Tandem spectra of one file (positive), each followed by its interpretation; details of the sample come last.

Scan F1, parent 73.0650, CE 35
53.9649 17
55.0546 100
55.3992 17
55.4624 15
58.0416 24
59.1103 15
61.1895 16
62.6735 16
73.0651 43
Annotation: Composition C4H9O+; not identified further. Elutes at 121 s.
Peak assignments: m/z 55.0546 C4H7+ loss of H2O; m/z 73.0651 C4H9O+ precursor
Ranked candidates for C4H8O [M+H]+: 2-methylpropanal, CC(C)C=O 14%; Butanone, CCC(C)=O 7%; Butanal, CCCC=O 4%; something else 75%

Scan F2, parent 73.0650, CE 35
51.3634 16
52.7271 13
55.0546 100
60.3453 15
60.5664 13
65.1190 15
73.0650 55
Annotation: Composition C4H9O+; not identified further. This scan alone may not settle the call. Elutes at 126 s.
Peak assignments: m/z 55.0546 C4H7+ loss of H2O; m/z 73.0650 C4H9O+ precursor
Ranked candidates for C4H8O [M+H]+: 2-methylpropanal, CC(C)C=O 13%; Butanone, CCC(C)=O 7%; Butanal, CCCC=O 4%; something else 76%

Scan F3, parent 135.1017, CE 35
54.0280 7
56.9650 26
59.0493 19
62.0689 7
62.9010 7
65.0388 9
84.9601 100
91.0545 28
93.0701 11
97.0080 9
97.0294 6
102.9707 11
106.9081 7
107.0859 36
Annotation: Tentative composition C6H15O3+. Much of the strong signal is not assigned to this ion. The spectrum may be mixed. Elutes at 116 s.

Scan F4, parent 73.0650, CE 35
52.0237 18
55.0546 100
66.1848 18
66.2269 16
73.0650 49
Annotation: Composition C4H9O+; not identified further. This scan alone may not settle the call. Elutes at 109 s.
Peak assignments: m/z 55.0546 C4H7+ loss of H2O; m/z 73.0650 C4H9O+ precursor
Ranked candidates for C4H8O [M+H]+: 2-methylpropanal, CC(C)C=O 30%; Butanone, CCC(C)=O 9%; Butanal, CCCC=O 6%; something else 55%

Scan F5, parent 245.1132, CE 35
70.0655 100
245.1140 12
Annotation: Tentative composition C10H17N2O5+. Elutes at 114 s.
Peak assignments: m/z 70.0655 C4H8N+; m/z 245.1140 C10H17N2O5+ precursor
Ranked candidates for C10H16N2O5 [M+H]+: Prolylglutamic acid, O=C(O)CCC(NC(=O)C1CCCN1)C(=O)O 22%; something else 78%

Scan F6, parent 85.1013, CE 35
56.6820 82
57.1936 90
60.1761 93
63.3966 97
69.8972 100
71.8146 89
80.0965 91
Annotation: Tentative composition C6H13+. This scan alone may not settle the call. Much of the strong signal is not assigned to this ion. The spectrum may be mixed. Elutes at 123 s.

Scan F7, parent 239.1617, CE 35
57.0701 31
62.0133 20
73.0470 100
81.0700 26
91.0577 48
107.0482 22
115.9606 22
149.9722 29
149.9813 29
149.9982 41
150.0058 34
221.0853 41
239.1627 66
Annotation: Reads as siloxane background ion. This scan alone may not settle the call. The spectrum may be mixed. Elutes at 125 s.

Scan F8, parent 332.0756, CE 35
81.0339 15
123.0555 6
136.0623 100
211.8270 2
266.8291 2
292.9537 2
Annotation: [M+H]+ of C10H14N5O6P, probably Deoxyadenosine monophosphate, Nc1ncnc2c1ncn2C1CC(O)C(COP(=O)(O)O)O1. Elutes at 123 s.
Peak assignments: m/z 81.0339 C5H5O+; m/z 123.0555 C6H7N2O+; m/z 136.0623 C5H6N5+ protonated adenine
Ranked candidates for C10H14N5O6P [M+H]+: Deoxyadenosine monophosphate, Nc1ncnc2c1ncn2C1CC(O)C(COP(=O)(O)O)O1 88%; something else 12%

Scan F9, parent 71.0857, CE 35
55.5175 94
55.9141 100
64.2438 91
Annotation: Composition C5H11+; not identified further. May be an in-source fragment. Much of the strong signal is not assigned to this ion. Elutes at 112 s.

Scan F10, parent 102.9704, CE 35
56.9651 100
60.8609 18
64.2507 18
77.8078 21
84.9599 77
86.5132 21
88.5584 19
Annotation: Reads as inorganic or metal-containing ion. Elutes at 124 s.

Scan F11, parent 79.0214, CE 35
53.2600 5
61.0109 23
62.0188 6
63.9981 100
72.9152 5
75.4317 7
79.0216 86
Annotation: Best structure, with high confidence: Dimethyl sulfoxide, C[S+](C)[O-] (C2H6OS, [M+H]+). Elutes at 114 s.
Peak assignments: m/z 61.0109 C2H5S+ loss of H2O; m/z 79.0216 C2H7OS+ precursor
Ranked candidates for C2H6OS [M+H]+: Dimethyl sulfoxide, C[S+](C)[O-] 90%; something else 10%

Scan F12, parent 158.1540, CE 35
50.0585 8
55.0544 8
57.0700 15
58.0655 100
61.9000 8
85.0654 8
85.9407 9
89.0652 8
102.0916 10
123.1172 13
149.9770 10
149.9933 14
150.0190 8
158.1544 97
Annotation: Tentatively 2,2,6,6-Tetramethyl-4-piperidinol, CC1(C)CC(O)CC(C)(C)N1 (C9H19NO, [M+H]+). This scan alone may not settle the call. Elutes at 121 s.
Peak assignments: m/z 55.0544 C4H7+; m/z 57.0700 C4H9+; m/z 58.0655 C3H8N+; m/z 85.0654 C5H9O+ loss of C4H11N; m/z 102.0916 C5H12NO+ loss of C4H8; m/z 123.1172 C9H15+ loss of H2O + NH3; m/z 158.1544 C9H20NO+ precursor
Ranked candidates for C9H19NO [M+H]+: 2,2,6,6-Tetramethyl-4-piperidinol, CC1(C)CC(O)CC(C)(C)N1 67%; something else 33%

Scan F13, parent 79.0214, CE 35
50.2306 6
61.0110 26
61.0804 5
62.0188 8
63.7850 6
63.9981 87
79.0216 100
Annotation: Best structure, with high confidence: Dimethyl sulfoxide, C[S+](C)[O-] (C2H6OS, [M+H]+). Elutes at 119 s.
Peak assignments: m/z 61.0110 C2H5S+ loss of H2O; m/z 79.0216 C2H7OS+ precursor
Ranked candidates for C2H6OS [M+H]+: Dimethyl sulfoxide, C[S+](C)[O-] 90%; something else 10%

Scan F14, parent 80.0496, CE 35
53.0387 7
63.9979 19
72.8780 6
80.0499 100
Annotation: Tentative composition C5H6N+. Elutes at 124 s.

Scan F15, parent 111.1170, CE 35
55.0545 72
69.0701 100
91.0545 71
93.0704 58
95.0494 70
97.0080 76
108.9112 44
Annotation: Composition C8H15+; not identified further. Elutes at 126 s.

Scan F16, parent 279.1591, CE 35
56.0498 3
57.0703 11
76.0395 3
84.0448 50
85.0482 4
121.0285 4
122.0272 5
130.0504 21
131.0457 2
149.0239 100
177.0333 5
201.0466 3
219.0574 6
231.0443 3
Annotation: Likely formula C16H22O4 ([M+H]+, ion C16H23O4+). Likely class: Benzene and substituted derivatives. The spectrum may be mixed. Elutes at 126 s.
Peak assignments: m/z 57.0703 C4H9+; m/z 149.0239 C8H5O3+
Ranked candidates for C16H22O4 [M+H]+: Dibutyl phthalate, CCCCOC(=O)c1ccccc1C(=O)OCCCC 33%; O=C1CCC2(CC1)OOC1(O2)C2CC3CC(C2)CC1C3 14%; Diisobutyl phthalate, CC(C)COC(=O)c1ccccc1C(=O)OCC(C)C 12%; Butyl isobutyl phthalate, CCCCOC(=O)c1ccccc1C(=O)OCC(C)C 5%; something else 36%

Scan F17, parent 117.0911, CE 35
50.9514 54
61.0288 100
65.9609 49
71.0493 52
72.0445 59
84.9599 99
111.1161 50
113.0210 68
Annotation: Likely formula C6H12O2 ([M+H]+, ion C6H13O2+). Much of the strong signal is not assigned to this ion. Elutes at 118 s.

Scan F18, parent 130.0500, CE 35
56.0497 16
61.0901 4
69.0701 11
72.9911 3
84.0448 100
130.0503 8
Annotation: Likely formula C5H7NO3 ([M+H]+, ion C5H8NO3+). Elutes at 110 s.
Peak assignments: m/z 56.0497 C3H6N+ loss of C2H2O3; m/z 84.0448 C4H6NO+ loss of CH2O2; m/z 130.0503 C5H8NO3+ precursor
Ranked candidates for C5H7NO3 [M+H]+: Pyroglutamic acid, O=C1CCC(C(=O)O)N1 41%; 4-Oxoproline, O=C1CNC(C(=O)O)C1 7%; 3-methyl-4-oxoazetidine-2-carboxylic acid, CC1C(=O)NC1C(=O)O 6%; something else 46%

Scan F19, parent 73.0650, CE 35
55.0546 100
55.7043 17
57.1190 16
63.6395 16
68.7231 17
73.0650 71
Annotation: Composition C4H9O+; not identified further. This scan alone may not settle the call. Elutes at 115 s.
Peak assignments: m/z 55.0546 C4H7+ loss of H2O; m/z 73.0650 C4H9O+ precursor
Ranked candidates for C4H8O [M+H]+: 2-methylpropanal, CC(C)C=O 13%; Butanone, CCC(C)=O 7%; Butanal, CCCC=O 4%; something else 76%

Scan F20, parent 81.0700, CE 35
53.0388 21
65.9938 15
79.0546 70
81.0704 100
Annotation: Tentative composition C6H9+. Elutes at 118 s.

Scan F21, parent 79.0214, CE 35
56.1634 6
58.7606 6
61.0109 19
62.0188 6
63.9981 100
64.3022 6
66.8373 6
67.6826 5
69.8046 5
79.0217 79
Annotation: Best structure, with high confidence: Dimethyl sulfoxide, C[S+](C)[O-] (C2H6OS, [M+H]+). Elutes at 124 s.
Peak assignments: m/z 61.0109 C2H5S+ loss of H2O; m/z 79.0217 C2H7OS+ precursor
Ranked candidates for C2H6OS [M+H]+: Dimethyl sulfoxide, C[S+](C)[O-] 90%; something else 10%

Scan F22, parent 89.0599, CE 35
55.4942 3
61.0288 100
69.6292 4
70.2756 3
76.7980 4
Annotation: [M+H]+ of C4H8O2, probably Ethyl acetate, CCOC(C)=O. This scan alone may not settle the call. Elutes at 109 s.
Peak assignments: m/z 61.0288 C2H5O2+ loss of C2H4
Ranked candidates for C4H8O2 [M+H]+: Ethyl acetate, CCOC(C)=O 76%; something else 24%

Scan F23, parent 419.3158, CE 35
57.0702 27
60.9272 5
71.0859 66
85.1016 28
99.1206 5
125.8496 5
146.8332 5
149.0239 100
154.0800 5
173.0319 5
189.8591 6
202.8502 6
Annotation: Ranked ion formulas (unconfirmed): C26H43O4+ (61% of fragment height). Top candidate: [M+H]+ of C26H42O4. If C26H43O4+: fragment formulas: 149.0239 C8H5O3+, 85.1016 C6H13+, 71.0859 C5H11+, 57.0702 C4H9+. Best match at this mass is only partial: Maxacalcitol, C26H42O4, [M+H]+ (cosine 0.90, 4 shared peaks). Elutes at 118 s.

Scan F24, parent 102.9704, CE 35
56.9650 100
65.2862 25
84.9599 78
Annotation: Reads as inorganic or metal-containing ion. Elutes at 119 s.

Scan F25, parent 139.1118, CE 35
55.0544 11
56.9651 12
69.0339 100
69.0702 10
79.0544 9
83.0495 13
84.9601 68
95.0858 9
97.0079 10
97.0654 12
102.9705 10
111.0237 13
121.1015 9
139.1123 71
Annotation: Likely formula C9H14O ([M+H]+, ion C9H15O+). Likely class: Organooxygen compounds. Elutes at 122 s.
Peak assignments: m/z 55.0544 C4H7+ loss of C5H8O; m/z 69.0339 C4H5O+ loss of C5H10; m/z 69.0702 C5H9+ loss of C4H6O; m/z 79.0544 C6H7+ loss of C3H8O; m/z 83.0495 C5H7O+ loss of C4H8; m/z 95.0858 C7H11+ loss of C2H4O; m/z 97.0654 C6H9O+ loss of C3H6; m/z 121.1015 C9H13+ loss of H2O; m/z 139.1123 C9H15O+ precursor
Ranked candidates for C9H14O [M+H]+: Isophorone, CC1=CC(=O)CC(C)(C)C1 49%; 3,4,5-trimethylcyclohex-2-en-1-one, CC1=CC(=O)CC(C)C1C 9%; 3,5-dimethylcyclohept-2-en-1-one, CC1=CC(=O)CCC(C)C1 5%; 5-ethyl-3-methylcyclohex-2-en-1-one, CCC1CC(=O)C=C(C)C1 5%; something else 32%

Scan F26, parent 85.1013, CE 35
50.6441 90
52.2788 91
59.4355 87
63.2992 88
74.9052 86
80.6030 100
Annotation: Tentative composition C6H13+. This scan alone may not settle the call. Much of the strong signal is not assigned to this ion. The spectrum may be mixed. Elutes at 112 s.

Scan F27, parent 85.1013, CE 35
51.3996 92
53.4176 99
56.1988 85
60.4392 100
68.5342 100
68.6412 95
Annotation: Tentative composition C6H13+. This scan alone may not settle the call. Much of the strong signal is not assigned to this ion. The spectrum may be mixed. Elutes at 117 s.

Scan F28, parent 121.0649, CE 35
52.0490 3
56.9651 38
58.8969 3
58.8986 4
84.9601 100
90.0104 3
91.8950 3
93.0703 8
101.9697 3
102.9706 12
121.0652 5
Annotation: Tentative composition C8H9O+. The call may need more than this one scan. Much of the strong signal is not assigned to this ion. The spectrum may be mixed. Elutes at 113 s.

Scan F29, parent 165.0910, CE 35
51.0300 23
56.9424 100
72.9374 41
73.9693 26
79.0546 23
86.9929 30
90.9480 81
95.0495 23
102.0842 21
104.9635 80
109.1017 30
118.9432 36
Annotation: Tentative composition C10H13O2+. Much of the strong signal is not assigned to this ion. Elutes at 114 s.

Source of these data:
Organism or sample type: Vibrio cholerae
Mass spectrometer: Thermo Fusion Orbitrap
Method: rp pos
Material: bacterial cells
Strain: N16961 background
This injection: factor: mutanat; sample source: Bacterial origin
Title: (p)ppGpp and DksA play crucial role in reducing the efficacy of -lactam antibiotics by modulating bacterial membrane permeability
